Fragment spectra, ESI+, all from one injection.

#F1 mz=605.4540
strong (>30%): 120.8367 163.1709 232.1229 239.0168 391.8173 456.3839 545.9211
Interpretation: Ion formula probably C33H66O7P+. This scan alone may not settle the call. Some main peaks are unassigned, so the spectrum may be mixed. Retention 19.7 min.

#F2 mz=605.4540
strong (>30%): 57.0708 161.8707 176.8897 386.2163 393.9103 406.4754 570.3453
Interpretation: Ion formula probably C33H66O7P+. This scan alone may not settle the call. Some main peaks are unassigned, so the spectrum may be mixed. Retention 19.7 min.

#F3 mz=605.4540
strong (>30%): 57.0709 [C4H9+] 67.0549 [C5H7+] 69.0708 [C5H9+] 83.0862 [C6H11+] 95.0859 [C7H11+] 224.8413
Interpretation: A weak lead: PA O-30:1, C33H65O7P, [M+H]+. This scan alone may not settle the call. Retention 19.8 min.

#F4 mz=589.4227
strong (>30%): 55.0549 [C4H7+] 69.0705 [C5H9+] 81.0706 [C6H9+] 95.0861 [C7H11+] 116.1224 129.0862
Interpretation: [M+H-H2O]+ of C32H63O8P; a weak lead is CCCCCCCCCCCCCC(=O)OCC(COP(=O)(O)OC)OC(=O)CCCCCCCCCCCCC or something close to it. Retention 19.8 min.

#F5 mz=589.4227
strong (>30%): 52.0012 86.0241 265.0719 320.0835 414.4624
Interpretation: Ion formula probably C32H62O7P+. This scan alone may not settle the call. Retention 19.9 min.

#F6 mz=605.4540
strong (>30%): 55.0551 [C4H7+] 57.0708 [C4H9+] 67.0551 [C5H7+] 69.0706 [C5H9+] 71.0861 [C5H11+] 81.0705 [C6H9+] 83.0862 [C6H11+] 95.0860 [C7H11+] 97.1012 [C7H13+] 109.1015 [C8H13+]
medium (5-30%): 85.1020 [C6H13+] 93.0704 [C7H9+] 103.9290 380.0170 390.2536 520.8796
Interpretation: A weak lead: PA O-30:1, C33H65O7P, [M+H]+. This scan alone may not settle the call. Retention 19.9 min.

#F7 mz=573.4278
strong (>30%): 205.0835 [C10H14NaO3+]
medium (5-30%): 81.0705 [C6H9+] 95.0860 [C7H11+] 102.9129 107.0857 [C8H11+] 108.0321 133.1023 [C10H13+] 147.1167 [C11H15+] 381.8910 573.4222
weak (<5%): 109.1008 [C8H13+] 244.7747
Interpretation: Ion formula probably C37H58NaO3+. Class: Steroids and steroid derivatives. Retention 20.0 min.

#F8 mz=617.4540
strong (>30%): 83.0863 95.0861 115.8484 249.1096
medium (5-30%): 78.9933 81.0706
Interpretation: Ion formula probably C34H66O7P+. This scan alone may not settle the call. Retention 20.0 min.

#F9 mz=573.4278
strong (>30%): 205.0838 [C10H14NaO3+]
medium (5-30%): 56.9931 57.0708 [C4H9+] 69.0707 [C5H9+] 71.0863 [C5H11+] 81.0703 [C6H9+] 95.0859 [C7H11+] 109.1020 [C8H13+] 121.1008 [C9H13+] 525.7612
Interpretation: Ion formula probably C37H58NaO3+. Class: Steroids and steroid derivatives. Retention 20.0 min.

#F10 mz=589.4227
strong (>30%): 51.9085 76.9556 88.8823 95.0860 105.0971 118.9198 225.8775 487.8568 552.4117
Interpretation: Ion formula probably C32H62O7P+. This scan alone may not settle the call. Retention 20.0 min.

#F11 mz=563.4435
strong (>30%): 55.0552 [C4H7+] 57.0708 [C4H9+] 69.0705 [C5H9+] 95.0859 [C7H11+] 209.1164 [C10H18NaO3+]
Interpretation: Likely formula C36H60O3 ([M+Na]+, ion C36H60NaO3+). Class: Steroids and steroid derivatives. This scan alone may not settle the call. Retention 20.1 min.
Chance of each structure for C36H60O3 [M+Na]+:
- CC(=O)CCCCCCC(=O)OC1CCC2(C)C(=CCC3C2CCC2(C)C(C(C)CCCC(C)C)CCC32)C1: 0.12
- CC(C)CCCC(C)C1CCC2C3CC=C4CC(OC(=O)CCCCCCCC=O)CCC4(C)C3CCC12C: 0.11
- none of these: 0.77

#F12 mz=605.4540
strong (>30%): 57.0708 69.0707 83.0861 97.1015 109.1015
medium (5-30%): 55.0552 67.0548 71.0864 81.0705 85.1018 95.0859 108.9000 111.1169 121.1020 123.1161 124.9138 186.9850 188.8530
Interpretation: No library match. No formula scored well. Low-mass fragments fit 121.1020 C9H13+, 111.1169 C8H15+, 109.1015 C8H13+, 97.1015 C7H13+, 95.0859 C7H11+, 85.1018 C6H13+, 83.0861 C6H11+, 81.0705 C6H9+, 67.0548 C5H7+. Retention 20.2 min.

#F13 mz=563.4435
strong (>30%): 57.0708 [C4H9+] 69.0706 [C5H9+] 81.0704 [C6H9+] 95.0861 [C7H11+] 109.1031 275.8235 324.0571
Interpretation: Likely formula C36H60O3 ([M+Na]+, ion C36H60NaO3+). Class: Steroids and steroid derivatives. This scan alone may not settle the call. Retention 20.3 min.
Chance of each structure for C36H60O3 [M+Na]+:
- CC(=O)CCCCCCC(=O)OC1CCC2(C)C(=CCC3C2CCC2(C)C(C(C)CCCC(C)C)CCC32)C1: 0.12
- CC(C)CCCC(C)C1CCC2C3CC=C4CC(OC(=O)CCCCCCCC=O)CCC4(C)C3CCC12C: 0.11
- none of these: 0.77

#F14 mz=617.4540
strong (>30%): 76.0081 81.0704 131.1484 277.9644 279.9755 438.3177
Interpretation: Ion formula probably C34H66O7P+. This scan alone may not settle the call. Retention 20.3 min.

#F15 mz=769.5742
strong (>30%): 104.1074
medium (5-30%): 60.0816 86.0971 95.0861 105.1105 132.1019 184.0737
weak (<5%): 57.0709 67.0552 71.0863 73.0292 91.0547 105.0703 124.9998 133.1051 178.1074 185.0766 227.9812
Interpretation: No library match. No formula scored well. Low-mass fragments fit 104.1074 C5H14NO+, 95.0861 C7H11+, 86.0971 C5H12N+. Retention 20.4 min.

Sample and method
Source: Homo sapiens
MS platform: Q Exactive Plus
Material: blood plasma
Extract: MTBE/methanol
Dataset: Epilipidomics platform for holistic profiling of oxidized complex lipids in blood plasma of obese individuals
